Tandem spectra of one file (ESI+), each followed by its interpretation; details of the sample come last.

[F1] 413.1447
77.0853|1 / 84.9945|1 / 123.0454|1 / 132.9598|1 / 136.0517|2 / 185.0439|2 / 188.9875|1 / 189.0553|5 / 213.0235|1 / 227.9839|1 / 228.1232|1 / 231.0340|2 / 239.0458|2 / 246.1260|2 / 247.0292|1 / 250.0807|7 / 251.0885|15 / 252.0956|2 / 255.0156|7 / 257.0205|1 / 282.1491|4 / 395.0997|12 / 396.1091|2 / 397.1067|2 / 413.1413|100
Tentative composition C18H22N4NaO6+. This scan alone may not settle the call. Retention time: 0.7 min.
Peak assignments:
  m/z 136.0517 C8H8O2+•
  m/z 189.0553 C11H9O3+
  m/z 213.0235 C4H6N4NaO5+
  m/z 228.1232 C11H18NO4+
  m/z 231.0340 C4H8N4NaO6+
  m/z 239.0458 C13H7N2O3+
  m/z 246.1260 C16H17NNa+
  m/z 250.0807 C9H13N3NaO4+
  m/z 251.0885 C11H16NaO5+
  m/z 252.0956 C9H15N3NaO4+
  m/z 413.1413 precursor

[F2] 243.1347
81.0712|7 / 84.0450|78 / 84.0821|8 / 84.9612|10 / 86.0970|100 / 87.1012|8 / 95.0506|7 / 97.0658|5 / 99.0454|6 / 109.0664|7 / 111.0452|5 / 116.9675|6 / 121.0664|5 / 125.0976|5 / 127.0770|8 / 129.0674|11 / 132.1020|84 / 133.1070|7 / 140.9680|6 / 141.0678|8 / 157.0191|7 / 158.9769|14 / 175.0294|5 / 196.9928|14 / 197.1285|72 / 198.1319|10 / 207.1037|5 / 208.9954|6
Tentative composition C11H19N2O4+. This scan alone may not settle the call. Retention time: 0.7 min.
Ranked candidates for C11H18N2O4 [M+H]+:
  3-(5-butan-2-yl-3,6-dioxopiperazin-2-yl)propanoic acid, CCC(C)C1NC(=O)C(CCC(=O)O)NC1=O 5%
  PyroglutamylIsoleucine, CCC(C)C(NC(=O)C1CCC(=O)N1)C(=O)O 4%
  Pyroglutamylleucine, CC(C)CC(NC(=O)C1CCC(=O)N1)C(=O)O 4%
  other 87%
Peak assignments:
  m/z 84.0450 C4H6NO+
  m/z 86.0970 C5H12N+
  m/z 97.0658 C6H9O+
  m/z 132.1020 C6H14NO2+
  m/z 197.1285 C10H17N2O2+

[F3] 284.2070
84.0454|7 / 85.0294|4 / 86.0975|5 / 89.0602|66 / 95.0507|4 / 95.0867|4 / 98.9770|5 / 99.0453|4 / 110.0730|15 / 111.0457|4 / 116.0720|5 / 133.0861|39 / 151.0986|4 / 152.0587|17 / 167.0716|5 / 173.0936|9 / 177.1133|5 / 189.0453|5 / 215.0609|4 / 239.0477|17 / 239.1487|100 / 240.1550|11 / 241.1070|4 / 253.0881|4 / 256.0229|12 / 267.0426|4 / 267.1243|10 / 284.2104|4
C12H30NO6+; most likely C12H26O6 as [M+NH4]+. No structure assigned. Likely class: Organooxygen compounds. This scan alone may not settle the call. Retention time: 0.8 min.
Ranked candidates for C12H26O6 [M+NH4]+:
  3,6,9,12,15-Pentaoxaheptadecan-1-ol, CCOCCOCCOCCOCCOCCO 49%
  other 51%
Peak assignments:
  m/z 85.0294 C4H5O2+
  m/z 89.0602 C4H9O2+
  m/z 133.0861 C6H13O3+
  m/z 239.1487 C10H23O6+
  m/z 284.2104 precursor

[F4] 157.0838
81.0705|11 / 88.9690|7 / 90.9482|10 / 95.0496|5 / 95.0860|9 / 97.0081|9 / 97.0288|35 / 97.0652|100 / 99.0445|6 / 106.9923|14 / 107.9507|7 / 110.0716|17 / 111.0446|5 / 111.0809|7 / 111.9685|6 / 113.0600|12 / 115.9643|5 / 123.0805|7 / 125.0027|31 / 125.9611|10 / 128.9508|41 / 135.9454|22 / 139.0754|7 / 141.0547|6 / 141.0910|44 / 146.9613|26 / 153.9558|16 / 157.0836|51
Tentative composition C6H14NaO3+. This spectrum alone may not be enough to confirm it. Much of the strong signal is not assigned to this ion. Retention time: 0.7 min.

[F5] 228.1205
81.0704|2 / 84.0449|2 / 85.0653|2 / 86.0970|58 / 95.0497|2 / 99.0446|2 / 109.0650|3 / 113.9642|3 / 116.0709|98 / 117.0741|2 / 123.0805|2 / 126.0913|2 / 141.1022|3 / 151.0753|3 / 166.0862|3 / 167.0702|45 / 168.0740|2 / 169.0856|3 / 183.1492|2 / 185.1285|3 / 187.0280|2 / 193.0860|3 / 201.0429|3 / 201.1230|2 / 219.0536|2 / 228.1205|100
Tentative composition C9H19NNaO4+. Another ion of the same compound would help confirm this. Retention time: 0.7 min.
Peak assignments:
  m/z 86.0970 C5H12N+
  m/z 116.0709 C5H10NO2+
  m/z 228.1205 precursor

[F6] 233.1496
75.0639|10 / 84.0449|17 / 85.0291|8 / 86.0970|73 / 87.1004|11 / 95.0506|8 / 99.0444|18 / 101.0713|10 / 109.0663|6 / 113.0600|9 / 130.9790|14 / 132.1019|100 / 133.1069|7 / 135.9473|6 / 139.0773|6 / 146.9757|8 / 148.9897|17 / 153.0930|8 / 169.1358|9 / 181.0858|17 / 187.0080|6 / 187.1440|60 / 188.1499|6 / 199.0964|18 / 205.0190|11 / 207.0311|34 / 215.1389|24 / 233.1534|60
Mass differences fit H2O to 215.1389, CH2O2 to 187.1440. By mass alone: 132.1019 C6H14NO2+, 113.0600 C6H9O2+, 101.0713 C4H9N2O+, 99.0444 C5H7O2+, 86.0970 C5H12N+, 85.0291 C4H5O2+, 84.0449 C4H6NO+. Often a marker: 86.0970 (leucine or isoleucine immonium), 84.0449 (glutamate or glutamine fragment); isomers are possible. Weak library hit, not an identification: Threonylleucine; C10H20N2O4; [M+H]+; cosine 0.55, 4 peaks. Retention time: 0.7 min.

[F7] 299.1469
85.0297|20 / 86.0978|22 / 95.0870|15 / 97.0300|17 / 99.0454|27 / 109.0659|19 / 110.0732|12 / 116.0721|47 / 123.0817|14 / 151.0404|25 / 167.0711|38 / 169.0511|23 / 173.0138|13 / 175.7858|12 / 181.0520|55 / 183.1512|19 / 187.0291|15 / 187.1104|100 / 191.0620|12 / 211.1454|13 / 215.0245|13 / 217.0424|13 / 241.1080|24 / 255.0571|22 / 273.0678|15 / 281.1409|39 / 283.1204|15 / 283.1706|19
Not annotated. Retention time: 0.7 min.

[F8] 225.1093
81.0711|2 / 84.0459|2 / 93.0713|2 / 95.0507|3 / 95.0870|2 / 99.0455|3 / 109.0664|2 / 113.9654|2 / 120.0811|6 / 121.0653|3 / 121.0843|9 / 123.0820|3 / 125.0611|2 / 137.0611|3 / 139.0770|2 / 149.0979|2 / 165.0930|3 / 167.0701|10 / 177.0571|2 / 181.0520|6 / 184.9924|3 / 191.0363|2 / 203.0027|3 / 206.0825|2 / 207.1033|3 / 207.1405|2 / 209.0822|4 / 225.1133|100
Unknown. Retention time: 0.7 min.

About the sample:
Listed for the study as a whole: Homo sapiens, environmental samples
Acquired on: Orbitrap (Q-Exactive)
Preparation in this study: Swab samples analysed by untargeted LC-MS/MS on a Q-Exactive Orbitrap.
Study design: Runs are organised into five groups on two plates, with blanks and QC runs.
Material: swab
